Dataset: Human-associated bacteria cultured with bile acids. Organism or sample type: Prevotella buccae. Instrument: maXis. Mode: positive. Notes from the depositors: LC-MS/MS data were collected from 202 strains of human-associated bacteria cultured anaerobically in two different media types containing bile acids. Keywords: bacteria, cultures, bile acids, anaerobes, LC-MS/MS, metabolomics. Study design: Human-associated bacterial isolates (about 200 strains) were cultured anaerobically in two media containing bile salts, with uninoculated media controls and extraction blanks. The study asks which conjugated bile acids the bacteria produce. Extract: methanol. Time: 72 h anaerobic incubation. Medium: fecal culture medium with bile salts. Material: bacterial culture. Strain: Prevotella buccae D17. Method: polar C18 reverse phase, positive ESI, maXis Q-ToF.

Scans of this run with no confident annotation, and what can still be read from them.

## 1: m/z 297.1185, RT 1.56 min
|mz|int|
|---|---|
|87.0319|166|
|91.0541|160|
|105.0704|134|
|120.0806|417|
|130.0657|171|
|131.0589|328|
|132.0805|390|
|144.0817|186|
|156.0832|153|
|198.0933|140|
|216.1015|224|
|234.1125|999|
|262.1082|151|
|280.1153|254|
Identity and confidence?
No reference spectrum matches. No confident formula. Low-mass fragments fit 144.0817 C10H10N+, 132.0805 C9H10N+, 130.0657 C9H8N+, 91.0541 C7H7+. Possible markers: 130.0657 (indole methylene), 91.0541 (benzyl or tropylium).

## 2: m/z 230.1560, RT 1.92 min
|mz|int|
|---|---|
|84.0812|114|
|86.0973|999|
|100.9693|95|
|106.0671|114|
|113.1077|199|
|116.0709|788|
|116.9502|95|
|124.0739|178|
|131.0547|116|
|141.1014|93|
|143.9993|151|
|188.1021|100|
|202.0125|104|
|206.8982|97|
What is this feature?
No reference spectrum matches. No confident formula. Low-mass fragments fit 86.0973 C5H12N+, 84.0812 C5H10N+. Possible markers: 86.0973 (leucine or isoleucine immonium).

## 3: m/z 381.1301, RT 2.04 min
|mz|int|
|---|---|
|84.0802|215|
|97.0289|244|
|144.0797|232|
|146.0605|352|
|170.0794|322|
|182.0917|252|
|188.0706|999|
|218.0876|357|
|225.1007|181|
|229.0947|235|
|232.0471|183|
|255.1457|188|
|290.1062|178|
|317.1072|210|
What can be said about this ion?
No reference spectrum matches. No confident formula. Low-mass fragments fit 97.0289 C5H5O2+, 84.0802 C5H10N+. Possible markers: 84.0802 (lysine or pipecolate immonium).

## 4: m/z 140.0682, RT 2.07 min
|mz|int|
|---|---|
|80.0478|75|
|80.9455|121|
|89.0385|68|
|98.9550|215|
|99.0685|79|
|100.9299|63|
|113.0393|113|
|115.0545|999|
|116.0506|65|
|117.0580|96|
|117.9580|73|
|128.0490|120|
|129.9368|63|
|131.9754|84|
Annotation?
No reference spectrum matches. No confident formula.

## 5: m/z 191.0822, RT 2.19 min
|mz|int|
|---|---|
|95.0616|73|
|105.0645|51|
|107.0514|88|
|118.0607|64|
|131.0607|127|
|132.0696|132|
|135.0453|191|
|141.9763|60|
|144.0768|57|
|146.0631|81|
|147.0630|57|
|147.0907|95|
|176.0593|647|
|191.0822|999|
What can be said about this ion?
The ion is C10H11N2O2+. This scan alone may not settle the call.

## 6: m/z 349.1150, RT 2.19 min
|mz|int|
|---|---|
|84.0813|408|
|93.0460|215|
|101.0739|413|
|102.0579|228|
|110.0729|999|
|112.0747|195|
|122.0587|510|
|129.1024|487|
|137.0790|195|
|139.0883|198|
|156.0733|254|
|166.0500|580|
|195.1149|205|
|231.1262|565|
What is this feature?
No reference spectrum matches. No confident formula. Low-mass fragments fit 129.1024 C6H13N2O+, 84.0813 C5H10N+. Possible markers: 84.0813 (lysine or pipecolate immonium).

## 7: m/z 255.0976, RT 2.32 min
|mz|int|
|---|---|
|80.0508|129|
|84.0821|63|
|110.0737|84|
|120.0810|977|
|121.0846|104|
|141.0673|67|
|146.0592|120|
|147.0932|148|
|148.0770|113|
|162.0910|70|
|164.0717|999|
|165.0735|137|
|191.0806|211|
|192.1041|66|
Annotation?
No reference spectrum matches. No confident formula. Neutral losses: CH2O2 + H2O to 191.0806. Low-mass fragments fit 120.0810 C8H10N+. Possible markers: 120.0810 (phenylalanine immonium).

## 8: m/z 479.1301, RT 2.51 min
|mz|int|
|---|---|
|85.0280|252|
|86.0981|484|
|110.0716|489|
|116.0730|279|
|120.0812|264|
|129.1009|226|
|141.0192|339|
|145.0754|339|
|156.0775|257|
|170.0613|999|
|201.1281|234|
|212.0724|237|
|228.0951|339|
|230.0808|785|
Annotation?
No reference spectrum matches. No confident formula. Low-mass fragments fit 145.0754 C9H9N2+, 120.0812 C8H10N+, 85.0280 C4H5O2+. Possible markers: 120.0812 (phenylalanine immonium).

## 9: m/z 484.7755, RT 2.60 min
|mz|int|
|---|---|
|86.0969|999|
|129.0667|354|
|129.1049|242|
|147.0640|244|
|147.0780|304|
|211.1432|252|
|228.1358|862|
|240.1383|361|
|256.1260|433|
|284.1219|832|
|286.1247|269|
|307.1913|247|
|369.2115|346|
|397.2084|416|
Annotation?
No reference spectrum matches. No confident formula. Low-mass fragments fit 86.0969 C5H12N+. Possible markers: 86.0969 (leucine or isoleucine immonium).

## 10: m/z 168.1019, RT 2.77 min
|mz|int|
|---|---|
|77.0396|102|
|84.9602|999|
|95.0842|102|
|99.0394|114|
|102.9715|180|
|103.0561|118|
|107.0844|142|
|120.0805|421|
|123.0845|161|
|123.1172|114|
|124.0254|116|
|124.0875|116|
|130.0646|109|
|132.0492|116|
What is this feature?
Likely formula C9H13NO2 ([M+H]+, ion C9H14NO2+). Some main peaks are unassigned, so the spectrum may be mixed.

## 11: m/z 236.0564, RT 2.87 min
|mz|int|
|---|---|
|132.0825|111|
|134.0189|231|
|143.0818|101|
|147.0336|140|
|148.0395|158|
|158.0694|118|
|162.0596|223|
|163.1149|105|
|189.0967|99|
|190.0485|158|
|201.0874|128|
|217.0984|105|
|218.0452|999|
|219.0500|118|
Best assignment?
Ion formula probably C11H10NO5+. Some main peaks are unassigned, so the spectrum may be mixed.

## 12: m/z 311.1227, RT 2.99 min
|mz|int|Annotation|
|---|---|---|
|81.0477|90||
|120.0807|166|C8H10N+|
|122.0256|241||
|150.0895|96||
|152.0359|999||
|154.1256|88||
|179.0435|228||
|180.0300|519|C8H6NO4+|
|193.1346|252|C11H17N2O+|
|218.8655|117||
|220.8724|98||
|227.0683|128||
|230.9863|92||
|309.1628|88||
Which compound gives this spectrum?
Likely formula C14H18N2O6 ([M+H]+, ion C14H19N2O6+). This scan alone may not settle the call.

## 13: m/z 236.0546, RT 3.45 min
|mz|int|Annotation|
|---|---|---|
|118.0302|86||
|119.0352|90||
|120.0433|86||
|134.0221|134||
|147.0296|134|C5H7O5+ (C6H3N lost)|
|148.0383|85|C8H6NO2+ (C3H4O3 lost)|
|156.9285|73||
|158.0235|114||
|162.0564|125||
|164.0351|62|C8H6NO3+ (C3H4O2 lost)|
|190.0503|94|C10H8NO3+ (CH2O2 lost)|
|206.0813|72||
|218.0451|999|C11H8NO4+ (H2O lost)|
|219.0475|77||
Which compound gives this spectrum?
Ion formula probably C11H10NO5+.

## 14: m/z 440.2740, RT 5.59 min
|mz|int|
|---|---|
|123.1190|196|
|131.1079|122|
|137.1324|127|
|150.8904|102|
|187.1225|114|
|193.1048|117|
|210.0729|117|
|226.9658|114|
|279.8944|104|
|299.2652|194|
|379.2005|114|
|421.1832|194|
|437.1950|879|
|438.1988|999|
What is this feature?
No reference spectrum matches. No confident formula. Low-mass fragments fit 137.1324 C10H17+.
